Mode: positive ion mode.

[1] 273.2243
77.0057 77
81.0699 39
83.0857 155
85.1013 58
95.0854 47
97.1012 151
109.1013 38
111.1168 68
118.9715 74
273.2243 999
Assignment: C16H33OS+; most likely C16H32OS as [M+H]+. No structure assigned. (p = 0.89). Retention 12.7 min.
Peaks: 273.2243 = C16H33OS+ precursor; 111.1168 = C8H15+; 109.1013 = C8H13+; 97.1012 = C7H13+; 95.0854 = C7H11+; 85.1013 = C6H13+; 83.0857 = C6H11+; 81.0699 = C6H9+; 77.0057 = C2H5OS+

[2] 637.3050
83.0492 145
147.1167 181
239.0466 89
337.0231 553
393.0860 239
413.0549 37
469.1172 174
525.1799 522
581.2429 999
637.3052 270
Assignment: Best ion formula, uncertain: C33H51O8P2+. Class: Organic phosphoric acids and derivatives. (p = 0.77). Retention 12.8 min.
Peaks: 637.3052 = C33H51O8P2+ precursor; 581.2429 = C29H43O8P2+ (C4H8 lost); 525.1799 = C25H35O8P2+; 469.1172 = C21H27O8P2+; 393.0860 = C15H23O8P2+; 337.0231 = C11H15O8P2+; 239.0466 = C11H12O4P+; 147.1167 = C11H15+; 83.0492 = C5H7O+

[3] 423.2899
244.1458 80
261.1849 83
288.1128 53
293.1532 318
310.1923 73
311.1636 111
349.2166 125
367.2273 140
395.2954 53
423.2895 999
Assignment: Best ion formula, uncertain: C28H39O3+. (p = 0.50). Retention 12.4 min.
Peaks: 423.2895 = C28H39O3+ precursor; 395.2954 = C27H39O2+ (CO lost); 367.2273 = C24H31O3+ (C4H8 lost); 349.2166 = C24H29O2+ (C4H10O lost); 311.1636 = C20H23O3+; 310.1923 = C21H26O2+•; 293.1532 = C20H21O2+; 261.1849 = C17H25O2+; 244.1458 = C16H20O2+•

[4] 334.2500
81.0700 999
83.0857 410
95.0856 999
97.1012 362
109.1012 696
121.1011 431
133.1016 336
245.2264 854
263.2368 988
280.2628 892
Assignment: Low-mass fragments fit 133.1016 C10H13+, 121.1011 C9H13+, 109.1012 C8H13+, 97.1012 C7H13+, 95.0856 C7H11+, 83.0857 C6H11+, 81.0700 C6H9+. Retention 12.3 min.

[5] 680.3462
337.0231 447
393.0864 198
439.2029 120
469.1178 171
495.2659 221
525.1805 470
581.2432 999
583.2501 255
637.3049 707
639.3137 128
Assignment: Unassigned. Retention 12.8 min.

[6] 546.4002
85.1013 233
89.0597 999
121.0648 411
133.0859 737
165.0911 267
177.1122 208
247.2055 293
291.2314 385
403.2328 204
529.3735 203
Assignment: Tentatively CCCCCCCCCc1ccc(OCCOCCOCCOCCOCCOCCOCCO)cc1 or a related isomer (C29H52O8, [M+NH4]+). (p = 0.52). Retention 12.2 min.
Peaks: 529.3735 = C29H53O8+ (NH3 lost); 403.2328 = C20H35O8+; 291.2314 = C19H31O2+; 247.2055 = C17H27O+; 165.0911 = C10H13O2+; 121.0648 = C8H9O+; 85.1013 = C6H13+
Candidates for C29H52O8 [M+NH4]+, with the chance of each: 22% CCCCCCCCCc1ccc(OCCOCCOCCOCCOCCOCCOCCO)cc1; 18% CCCCCCC(C)(C)c1ccc(OCCOCCOCCOCCOCCOCCOCCO)cc1; 60% none of these

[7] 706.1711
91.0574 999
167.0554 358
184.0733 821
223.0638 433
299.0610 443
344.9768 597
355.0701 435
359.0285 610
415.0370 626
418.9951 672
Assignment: Likely siloxane background ion. (p = 0.95). Retention 12.5 min.

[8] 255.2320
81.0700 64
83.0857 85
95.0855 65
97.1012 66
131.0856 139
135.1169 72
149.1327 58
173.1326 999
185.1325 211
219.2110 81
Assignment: The ion is C16H31O2+. Much of the strong signal is not assigned to this ion. Retention 12.3 min.

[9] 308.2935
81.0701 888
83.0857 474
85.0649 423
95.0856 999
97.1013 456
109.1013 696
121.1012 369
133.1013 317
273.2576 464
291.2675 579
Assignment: C20H38NO+; most likely C20H37NO as [M+H]+. No structure assigned. (p = 0.88). Retention 12.4 min.
Peaks: 291.2675 = C20H35O+ (NH3 lost); 273.2576 = C20H33+ (H2O + NH3 lost); 133.1013 = C10H13+; 121.1012 = C9H13+; 109.1013 = C8H13+; 97.1013 = C7H13+; 95.0856 = C7H11+; 85.0649 = C5H9O+; 83.0857 = C6H11+; 81.0701 = C6H9+

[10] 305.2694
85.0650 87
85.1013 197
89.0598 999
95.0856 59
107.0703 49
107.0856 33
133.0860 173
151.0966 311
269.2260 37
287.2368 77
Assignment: [M+H]+ of C17H36O4; probably 2-[2-(2-undecoxyethoxy)ethoxy]ethanol, CCCCCCCCCCCOCCOCCOCCO or a near isomer. Class: Organooxygen compounds. (p = 0.70). Retention 12.3 min.
Peaks: 151.0966 = C6H15O4+; 107.0703 = C4H11O3+; 95.0856 = C7H11+; 85.1013 = C6H13+; 85.0650 = C5H9O+
Candidates for C17H36O4 [M+H]+, with the chance of each: 70% 2-[2-(2-undecoxyethoxy)ethoxy]ethanol, CCCCCCCCCCCOCCOCCOCCO; 3% 2-[2-[2-(8-methyldecoxy)ethoxy]ethoxy]ethanol, CCC(C)CCCCCCCOCCOCCOCCO; 27% none of these

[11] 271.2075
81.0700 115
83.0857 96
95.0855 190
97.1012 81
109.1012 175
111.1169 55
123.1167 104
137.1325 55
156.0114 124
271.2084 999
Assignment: C16H31OS+; most likely C16H30OS as [M+H]+. No structure assigned. (p = 0.86). Retention 12.5 min.
Peaks: 271.2084 = C16H31OS+ precursor; 137.1325 = C10H17+; 123.1167 = C9H15+; 111.1169 = C8H15+; 109.1012 = C8H13+; 97.1012 = C7H13+; 95.0855 = C7H11+; 83.0857 = C6H11+; 81.0700 = C6H9+

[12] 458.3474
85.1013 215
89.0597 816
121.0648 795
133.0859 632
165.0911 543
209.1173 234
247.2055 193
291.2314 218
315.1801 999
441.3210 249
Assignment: Tentatively CCCCCCCCCc1ccc(OCCOCCOCCOCCOCCO)cc1 or a related isomer (C25H44O6, [M+NH4]+). Class: Benzene and substituted derivatives. (p = 0.51). Retention 12.2 min.
Peaks: 441.3210 = C25H45O6+ (NH3 lost); 315.1801 = C16H27O6+; 247.2055 = C17H27O+; 209.1173 = C12H17O3+; 165.0911 = C10H13O2+; 121.0648 = C8H9O+; 85.1013 = C6H13+
Candidates for C25H44O6 [M+NH4]+, with the chance of each: 28% CCCCCCC(C)(C)c1ccc(OCCOCCOCCOCCOCCO)cc1; 14% CCCCCCCCCc1ccc(OCCOCCOCCOCCOCCO)cc1; 58% none of these

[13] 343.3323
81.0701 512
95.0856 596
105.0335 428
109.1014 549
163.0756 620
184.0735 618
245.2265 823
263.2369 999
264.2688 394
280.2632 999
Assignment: Low-mass fragments fit 109.1014 C8H13+, 95.0856 C7H11+, 81.0701 C6H9+. Candidate ion formulas, none certain: C20H43N2O2+ (score 0.12, explains 76%). Retention 12.4 min.

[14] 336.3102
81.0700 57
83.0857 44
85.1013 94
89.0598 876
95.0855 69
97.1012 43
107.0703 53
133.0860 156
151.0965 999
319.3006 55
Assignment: Tentatively Triethylene Glycol Monododecyl Ether, CCCCCCCCCCCCOCCOCCOCCO or a related isomer (C18H38O4, [M+NH4]+). Class: Organooxygen compounds. (p = 0.70). Retention 12.6 min.
Peaks: 151.0965 = C6H15O4+; 107.0703 = C4H11O3+; 97.1012 = C7H13+; 95.0855 = C7H11+; 85.1013 = C6H13+; 83.0857 = C6H11+; 81.0700 = C6H9+
Candidates for C18H38O4 [M+NH4]+, with the chance of each: 70% Triethylene Glycol Monododecyl Ether, CCCCCCCCCCCCOCCOCCOCCO; 6% 2-[2-[2-(10-methylundecoxy)ethoxy]ethoxy]ethanol, CC(C)CCCCCCCCCOCCOCCOCCO; 5% 2-[2-[2-(3-methylundecoxy)ethoxy]ethoxy]ethanol, CCCCCCCCC(C)CCOCCOCCOCCO; 4% 2-[2-[2-(9-methylundecoxy)ethoxy]ethoxy]ethanol, CCC(C)CCCCCCCCOCCOCCOCCO; 3% 2-[2-[2-(5-methylundecoxy)ethoxy]ethoxy]ethanol, CCCCCCC(C)CCCCOCCOCCOCCO; 12% none of these

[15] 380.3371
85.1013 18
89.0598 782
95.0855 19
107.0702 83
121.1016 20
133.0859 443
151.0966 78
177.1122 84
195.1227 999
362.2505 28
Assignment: Tentatively 3,6,9,12-Tetraoxatetracosan-1-ol, CCCCCCCCCCCCOCCOCCOCCOCCO or a related isomer (C20H42O5, [M+NH4]+). Class: Organooxygen compounds. (p = 0.69). Retention 12.5 min.
Peaks: 195.1227 = C8H19O5+; 151.0966 = C6H15O4+; 107.0702 = C4H11O3+
Candidates for C20H42O5 [M+NH4]+, with the chance of each: 69% 3,6,9,12-Tetraoxatetracosan-1-ol, CCCCCCCCCCCCOCCOCCOCCOCCO; 9% 2-[2-[2-(2-dodecan-2-yloxyethoxy)ethoxy]ethoxy]ethanol, CCCCCCCCCCC(C)OCCOCCOCCOCCO; 6% 2-[2-[2-(2-dodecan-3-yloxyethoxy)ethoxy]ethoxy]ethanol, CCCCCCCCCC(CC)OCCOCCOCCOCCO; 16% none of these

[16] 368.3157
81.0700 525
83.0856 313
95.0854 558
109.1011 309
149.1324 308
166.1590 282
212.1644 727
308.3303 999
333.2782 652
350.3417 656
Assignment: C22H42NO3+; most likely C22H41NO3 as [M+H]+. No structure assigned. (p = 0.72). Retention 12.7 min.
Peaks: 333.2782 = C22H37O2+ (H2O + NH3 lost); 212.1644 = C12H22NO2+; 166.1590 = C11H20N+; 149.1324 = C11H17+; 109.1011 = C8H13+; 95.0854 = C7H11+; 83.0856 = C6H11+; 81.0700 = C6H9+

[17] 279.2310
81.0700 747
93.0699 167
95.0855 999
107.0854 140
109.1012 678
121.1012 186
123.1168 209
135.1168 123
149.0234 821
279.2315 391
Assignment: Probably FA 18:3, C18H30O2, as [M+H]+. (p = 0.81). Retention 12.2 min.
Peaks: 279.2315 = C18H31O2+ precursor; 135.1168 = C10H15+; 123.1168 = C9H15+; 121.1012 = C9H13+; 109.1012 = C8H13+; 107.0854 = C8H11+; 95.0855 = C7H11+; 93.0699 = C7H9+; 81.0700 = C6H9+

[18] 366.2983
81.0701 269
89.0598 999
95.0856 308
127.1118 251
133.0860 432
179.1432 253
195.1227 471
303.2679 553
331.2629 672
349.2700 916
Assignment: Best ion formula, uncertain: C22H40NO3+. A better scan would help confirm this. (p = 0.75). Retention 12.2 min.
Peaks: 331.2629 = C22H35O2+ (H2O + NH3 lost); 303.2679 = C21H35O+ (CH5NO2 lost); 179.1432 = C12H19O+; 127.1118 = C8H15O+; 95.0856 = C7H11+; 81.0701 = C6H9+

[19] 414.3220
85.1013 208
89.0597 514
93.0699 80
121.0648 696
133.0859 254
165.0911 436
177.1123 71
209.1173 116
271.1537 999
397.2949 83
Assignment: C23H44NO5+; most likely C23H40O5 as [M+NH4]+. No structure assigned. (p = 1.00). Retention 12.3 min.
Peaks: 397.2949 = C23H41O5+ (NH3 lost); 271.1537 = C14H23O5+; 209.1173 = C12H17O3+; 165.0911 = C10H13O2+; 121.0648 = C8H9O+; 93.0699 = C7H9+; 85.1013 = C6H13+
Candidates for C23H40O5 [M+NH4]+, with the chance of each: 30% CCCCCCC(C)(C)c1ccc(OCCOCCOCCOCCO)cc1; 70% none of these

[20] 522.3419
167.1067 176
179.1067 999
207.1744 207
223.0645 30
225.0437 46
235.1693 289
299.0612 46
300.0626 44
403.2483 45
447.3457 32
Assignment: Best ion formula, uncertain: C29H48NO7+. (p = 0.59). Retention 12.1 min.
Peaks: 403.2483 = C24H35O5+; 235.1693 = C15H23O2+; 207.1744 = C14H23O+; 179.1067 = C11H15O2+; 167.1067 = C10H15O2+

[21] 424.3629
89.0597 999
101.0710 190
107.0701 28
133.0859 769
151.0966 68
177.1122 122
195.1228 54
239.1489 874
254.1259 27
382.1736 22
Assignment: [M+NH4]+ of C22H46O6; probably Laureth-5, CCCCCCCCCCCCOCCOCCOCCOCCOCCO or a near isomer. (p = 0.77). Retention 12.5 min.
Peaks: 239.1489 = C10H23O6+; 195.1228 = C8H19O5+; 151.0966 = C6H15O4+
Candidates for C22H46O6 [M+NH4]+, with the chance of each: 48% Laureth-5, CCCCCCCCCCCCOCCOCCOCCOCCOCCO; 17% CCCCCCCCCCC(C)OCCOCCOCCOCCOCCO; 9% CCCCCCCCCC(CC)OCCOCCOCCOCCOCCO; 4% CCCCCCCC(CCCC)OCCOCCOCCOCCOCCO; 22% none of these

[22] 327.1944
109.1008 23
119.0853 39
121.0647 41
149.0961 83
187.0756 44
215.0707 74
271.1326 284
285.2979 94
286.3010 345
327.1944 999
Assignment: Losses from the precursor: C4H8 to 271.1326. Low-mass fragments fit 149.0961 C10H13O+, 119.0853 C9H11+, 109.1008 C8H13+. Retention 12.5 min.

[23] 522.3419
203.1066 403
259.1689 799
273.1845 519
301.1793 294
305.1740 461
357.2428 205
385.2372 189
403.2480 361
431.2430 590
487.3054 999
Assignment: C29H48NO7+; most likely C29H44O7 as [M+NH4]+. No structure assigned. (p = 0.84). Retention 12.7 min.
Peaks: 487.3054 = C29H43O6+ (H2O + NH3 lost); 403.2480 = C24H35O5+; 357.2428 = C23H33O3+; 305.1740 = C18H25O4+; 301.1793 = C19H25O3+; 273.1845 = C18H25O2+; 259.1689 = C17H23O2+; 203.1066 = C13H15O2+

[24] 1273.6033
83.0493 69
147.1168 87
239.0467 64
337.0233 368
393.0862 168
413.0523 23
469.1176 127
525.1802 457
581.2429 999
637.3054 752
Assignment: The ion at 637.3054 would be the monomer if this is a proton-bound dimer. Low-mass fragments fit 147.1168 C11H15+, 83.0493 C5H7O+. Retention 12.8 min.

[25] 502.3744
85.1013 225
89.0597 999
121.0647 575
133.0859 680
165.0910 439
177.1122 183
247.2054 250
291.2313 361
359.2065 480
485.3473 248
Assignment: Tentatively CCCCCCCCCc1ccc(OCCOCCOCCOCCOCCOCCO)cc1 or a related isomer (C27H48O7, [M+NH4]+). Class: Benzene and substituted derivatives. (p = 0.51). Retention 12.2 min.
Peaks: 485.3473 = C27H49O7+ (NH3 lost); 359.2065 = C18H31O7+; 247.2054 = C17H27O+; 165.0910 = C10H13O2+; 121.0647 = C8H9O+; 85.1013 = C6H13+
Candidates for C27H48O7 [M+NH4]+, with the chance of each: 21% CCCCCCC(C)(C)c1ccc(OCCOCCOCCOCCOCCOCCO)cc1; 14% CCCCCCCCCc1ccc(OCCOCCOCCOCCOCCOCCO)cc1; 65% none of these

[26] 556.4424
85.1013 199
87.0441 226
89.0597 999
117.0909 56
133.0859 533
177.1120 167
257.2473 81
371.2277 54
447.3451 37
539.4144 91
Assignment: Tentatively Octaethylene glycol monododecyl ether, CCCCCCCCCCCCOCCOCCOCCOCCOCCOCCOCCOCCO or a related isomer (C28H58O9, [M+NH4]+). Class: Organooxygen compounds. (p = 0.58). Retention 12.7 min.
Peaks: 539.4144 = C28H59O9+ (NH3 lost); 371.2277 = C16H35O9+; 257.2473 = C16H33O2+; 177.1120 = C8H17O4+; 133.0859 = C6H13O3+; 117.0909 = C6H13O2+; 89.0597 = C4H9O2+; 87.0441 = C4H7O2+; 85.1013 = C6H13+
Candidates for C28H58O9 [M+NH4]+, with the chance of each: 58% Octaethylene glycol monododecyl ether, CCCCCCCCCCCCOCCOCCOCCOCCOCCOCCOCCOCCO; 42% none of these

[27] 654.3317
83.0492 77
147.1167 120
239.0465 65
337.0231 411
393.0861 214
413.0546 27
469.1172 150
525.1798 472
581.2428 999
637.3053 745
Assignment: [M+NH4]+ of C33H50O8P2; best candidate, uncertain: CC(C)(C)c1ccc(OP2(=O)OCC3(CO2)COP(=O)(Oc2ccc(C(C)(C)C)cc2C(C)(C)C)OC3)c(C(C)(C)C)c1. Class: Organic phosphoric acids and derivatives. (p = 0.66). Retention 12.8 min.
Peaks: 637.3053 = C33H51O8P2+ (NH3 lost); 581.2428 = C29H43O8P2+ (C4H11N lost); 525.1798 = C25H35O8P2+; 469.1172 = C21H27O8P2+; 393.0861 = C15H23O8P2+; 337.0231 = C11H15O8P2+; 239.0465 = C11H12O4P+; 147.1167 = C11H15+; 83.0492 = C5H7O+
Candidates for C33H50O8P2 [M+NH4]+, with the chance of each: 66% CC(C)(C)c1ccc(OP2(=O)OCC3(CO2)COP(=O)(Oc2ccc(C(C)(C)C)cc2C(C)(C)C)OC3)c(C(C)(C)C)c1; 34% none of these

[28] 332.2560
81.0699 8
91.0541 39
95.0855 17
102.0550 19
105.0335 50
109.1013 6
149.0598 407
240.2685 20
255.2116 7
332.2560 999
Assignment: The ion is C19H35NNaO2+. This ion alone may not settle the call. Retention 12.6 min.

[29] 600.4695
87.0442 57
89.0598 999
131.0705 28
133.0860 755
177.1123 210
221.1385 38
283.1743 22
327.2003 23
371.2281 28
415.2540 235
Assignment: [M+NH4]+ of C30H62O10; probably Polidocanol, CCCCCCCCCCCCOCCOCCOCCOCCOCCOCCOCCOCCOCCO or a near isomer. Class: Organooxygen compounds. (p = 0.86). Retention 12.4 min.
Peaks: 415.2540 = C18H39O10+; 177.1123 = C8H17O4+; 133.0860 = C6H13O3+; 89.0598 = C4H9O2+; 87.0442 = C4H7O2+
Candidates for C30H62O10 [M+NH4]+, with the chance of each: 86% Polidocanol, CCCCCCCCCCCCOCCOCCOCCOCCOCCOCCOCCOCCOCCO; 14% none of these

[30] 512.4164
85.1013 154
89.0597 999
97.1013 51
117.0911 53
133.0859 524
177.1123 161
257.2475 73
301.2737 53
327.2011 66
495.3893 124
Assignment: [M+NH4]+ of C26H54O8; probably Dodecylheptaglycol, CCCCCCCCCCCCOCCOCCOCCOCCOCCOCCOCCO or a near isomer. Class: Organooxygen compounds. (p = 0.70). Retention 12.7 min.
Peaks: 495.3893 = C26H55O8+ (NH3 lost); 327.2011 = C14H31O8+; 257.2475 = C16H33O2+; 177.1123 = C8H17O4+; 133.0859 = C6H13O3+; 117.0911 = C6H13O2+; 97.1013 = C7H13+; 89.0597 = C4H9O2+; 85.1013 = C6H13+
Candidates for C26H54O8 [M+NH4]+, with the chance of each: 70% Dodecylheptaglycol, CCCCCCCCCCCCOCCOCCOCCOCCOCCOCCOCCO; 30% none of these

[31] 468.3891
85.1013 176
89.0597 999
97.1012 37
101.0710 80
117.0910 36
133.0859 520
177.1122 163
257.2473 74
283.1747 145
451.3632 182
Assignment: C24H54NO7+; most likely C24H50O7 as [M+NH4]+. No structure assigned. Class: Organooxygen compounds. (p = 0.82). Retention 12.7 min.
Peaks: 451.3632 = C24H51O7+ (NH3 lost); 283.1747 = C12H27O7+; 257.2473 = C16H33O2+; 85.1013 = C6H13+
Candidates for C24H50O7 [M+NH4]+, with the chance of each: 38% Hexaethylene glycol monododecyl ether, CCCCCCCCCCCCOCCOCCOCCOCCOCCOCCO; 5% CCCCCCCCCCC(C)OCCOCCOCCOCCOCCOCCO (in silico); 57% none of these

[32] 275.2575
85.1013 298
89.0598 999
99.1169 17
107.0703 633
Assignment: [M+H]+ of C16H34O3; probably 2-(2-dodecoxyethoxy)ethanol, CCCCCCCCCCCCOCCOCCO or a near isomer. Class: Organooxygen compounds. (p = 0.76). Retention 12.9 min.
Peaks: 107.0703 = C4H11O3+; 85.1013 = C6H13+
Candidates for C16H34O3 [M+H]+, with the chance of each: 76% 2-(2-dodecoxyethoxy)ethanol, CCCCCCCCCCCCOCCOCCO; 24% none of these

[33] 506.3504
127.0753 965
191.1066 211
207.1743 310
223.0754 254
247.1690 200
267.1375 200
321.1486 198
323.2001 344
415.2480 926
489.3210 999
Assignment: No confident match or formula. Retention 12.9 min.

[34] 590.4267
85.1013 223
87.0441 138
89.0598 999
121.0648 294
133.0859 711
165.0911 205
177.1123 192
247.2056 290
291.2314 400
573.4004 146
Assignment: Tentatively CCCCCCCCCc1ccc(OCCOCCOCCOCCOCCOCCOCCOCCO)cc1 or a related isomer (C31H56O9, [M+NH4]+). (p = 0.52). Retention 12.1 min.
Peaks: 573.4004 = C31H57O9+ (NH3 lost); 291.2314 = C19H31O2+; 247.2056 = C17H27O+; 165.0911 = C10H13O2+; 121.0648 = C8H9O+; 87.0441 = C4H7O2+; 85.1013 = C6H13+
Candidates for C31H56O9 [M+NH4]+, with the chance of each: 30% CCCCCCCCCc1ccc(OCCOCCOCCOCCOCCOCCOCCOCCO)cc1; 20% CCCCCCC(C)(C)c1ccc(OCCOCCOCCOCCOCCOCCOCCOCCO)cc1; 50% none of these
